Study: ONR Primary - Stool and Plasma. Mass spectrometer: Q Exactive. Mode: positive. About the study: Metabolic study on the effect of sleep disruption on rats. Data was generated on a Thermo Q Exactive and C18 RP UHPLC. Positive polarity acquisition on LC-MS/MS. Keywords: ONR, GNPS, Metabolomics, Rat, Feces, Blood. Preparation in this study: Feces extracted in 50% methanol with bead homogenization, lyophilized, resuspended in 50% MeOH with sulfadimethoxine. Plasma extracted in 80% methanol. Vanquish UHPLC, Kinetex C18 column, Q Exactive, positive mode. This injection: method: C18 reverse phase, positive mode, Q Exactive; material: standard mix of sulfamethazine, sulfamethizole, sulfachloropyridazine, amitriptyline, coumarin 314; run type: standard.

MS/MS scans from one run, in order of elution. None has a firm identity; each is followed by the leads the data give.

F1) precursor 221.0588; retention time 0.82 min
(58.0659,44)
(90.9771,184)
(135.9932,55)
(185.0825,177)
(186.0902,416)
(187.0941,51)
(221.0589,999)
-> Mass differences fit HCl to 185.0825. Ion C10H10ClN4+, likely [M+H]+ of C10H9ClN4; structure open. Confidence 0.85.
Possible structures for C10H9ClN4 [M+H]+ (probability): 4-N-(6-chloropyridazin-3-yl)benzene-1,4-diamine, Nc1ccc(Nc2ccc(Cl)nn2)cc1, p=0.07; Nc1ccc(Nc2nccc(Cl)n2)cc1 (in silico), p=0.06; 4-N-(5-chloropyrimidin-2-yl)benzene-1,4-diamine, Nc1ccc(Nc2ncc(Cl)cn2)cc1, p=0.06; none of these, p=0.81

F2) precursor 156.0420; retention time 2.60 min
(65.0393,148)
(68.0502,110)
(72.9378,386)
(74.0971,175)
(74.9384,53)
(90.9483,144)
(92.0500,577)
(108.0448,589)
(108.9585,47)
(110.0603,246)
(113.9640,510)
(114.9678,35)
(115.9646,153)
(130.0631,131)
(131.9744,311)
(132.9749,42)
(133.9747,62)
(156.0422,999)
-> Fragments with one fitting formula: 108.0448 C6H6NO+, 92.0500 C6H6N+. No confident formula. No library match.

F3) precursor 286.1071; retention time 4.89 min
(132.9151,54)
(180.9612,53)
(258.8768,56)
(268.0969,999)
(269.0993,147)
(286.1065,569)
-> Mass differences fit H2O to 268.0969. Ion C16H16NO4+, likely [M+H]+ of C16H15NO4; structure open. Confidence 0.86.
Possible structures for C16H15NO4 [M+H]+ (probability): Coumarin 343, O=C(O)c1cc2cc3c4c(c2oc1=O)CCCN4CCC3, p=0.41; none of these, p=0.59

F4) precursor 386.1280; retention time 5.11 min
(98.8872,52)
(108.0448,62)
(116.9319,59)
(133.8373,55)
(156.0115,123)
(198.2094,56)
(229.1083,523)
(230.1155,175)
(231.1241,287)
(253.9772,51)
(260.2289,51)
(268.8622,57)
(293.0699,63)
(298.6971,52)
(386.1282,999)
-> Tentative composition C18H20N5O3S+. This spectrum alone may not be enough to confirm it. Confidence 0.61.

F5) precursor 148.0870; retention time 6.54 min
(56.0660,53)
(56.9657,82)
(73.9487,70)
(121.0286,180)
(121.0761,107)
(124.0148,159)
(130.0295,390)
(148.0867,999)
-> Mass differences fit HCN to 121.0761. Tentative composition C8H10N3+. Possibly formed in the source.
